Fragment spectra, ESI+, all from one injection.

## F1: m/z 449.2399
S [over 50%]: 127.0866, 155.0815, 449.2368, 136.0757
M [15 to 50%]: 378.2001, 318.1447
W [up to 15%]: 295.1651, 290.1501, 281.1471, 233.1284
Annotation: Low-mass fragments fit 155.0815 C7H11N2O2+, 136.0757 C8H10NO+, 127.0866 C6H11N2O+. Candidate ion formulas, none certain: C22H33N4O6+ (86% of fragment height). It comes off at 3.6 min.

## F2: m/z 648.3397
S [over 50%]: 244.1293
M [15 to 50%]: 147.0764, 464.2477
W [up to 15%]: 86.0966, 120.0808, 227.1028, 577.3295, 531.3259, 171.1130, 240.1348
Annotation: Low-mass fragments fit 171.1130 C8H15N2O2+, 147.0764 C5H11N2O3+, 120.0808 C8H10N+, 86.0966 C5H12N+. It comes off at 3.6 min.

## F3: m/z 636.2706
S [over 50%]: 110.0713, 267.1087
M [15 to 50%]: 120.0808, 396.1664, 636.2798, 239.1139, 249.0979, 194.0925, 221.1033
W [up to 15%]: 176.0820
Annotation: Low-mass fragments fit 120.0808 C8H10N+, 110.0713 C5H8N3+. It comes off at 3.7 min.

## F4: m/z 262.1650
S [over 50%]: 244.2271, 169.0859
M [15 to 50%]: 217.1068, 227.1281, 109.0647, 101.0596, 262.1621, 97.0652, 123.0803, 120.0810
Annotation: Precursor loses H2O + NH3 to 227.1281, C2H7N to 217.1068. Ion formula probably C12H24NO5+. This spectrum alone may not be enough to confirm it. Confidence 0.84. It comes off at 3.7 min.

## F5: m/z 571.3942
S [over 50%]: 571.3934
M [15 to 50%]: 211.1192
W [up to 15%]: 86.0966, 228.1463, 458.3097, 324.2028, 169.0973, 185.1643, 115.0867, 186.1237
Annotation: Low-mass fragments fit 169.0973 C8H13N2O2+, 115.0867 C5H11N2O+, 86.0966 C5H12N+. It comes off at 3.7 min.

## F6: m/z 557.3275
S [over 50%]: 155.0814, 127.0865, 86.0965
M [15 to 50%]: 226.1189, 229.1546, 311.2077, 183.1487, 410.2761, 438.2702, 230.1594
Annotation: Low-mass fragments fit 155.0814 C7H11N2O2+, 127.0865 C6H11N2O+, 86.0965 C5H12N+. It comes off at 3.7 min.

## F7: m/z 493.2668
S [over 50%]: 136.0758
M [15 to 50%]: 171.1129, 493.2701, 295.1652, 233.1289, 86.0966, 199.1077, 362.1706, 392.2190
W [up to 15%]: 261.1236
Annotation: Low-mass fragments fit 171.1129 C8H15N2O2+, 136.0758 C8H10NO+, 86.0966 C5H12N+. Candidate ion formulas, none certain: C24H37N4O7+ (97% of fragment height). It comes off at 3.8 min.

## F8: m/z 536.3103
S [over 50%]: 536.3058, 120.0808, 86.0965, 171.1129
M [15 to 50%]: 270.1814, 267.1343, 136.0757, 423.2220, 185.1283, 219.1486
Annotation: Low-mass fragments fit 171.1129 C8H15N2O2+, 136.0757 C8H10NO+, 120.0808 C8H10N+, 86.0965 C5H12N+. It comes off at 3.8 min.

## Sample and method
Species: Escherichia coli
Mass spectrometer: Q Exactive
Preparation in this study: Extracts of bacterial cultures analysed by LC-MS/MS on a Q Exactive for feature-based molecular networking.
Sample: strain: Nissle
Dataset: LC-MS viewer Example Data E. coli Nissel
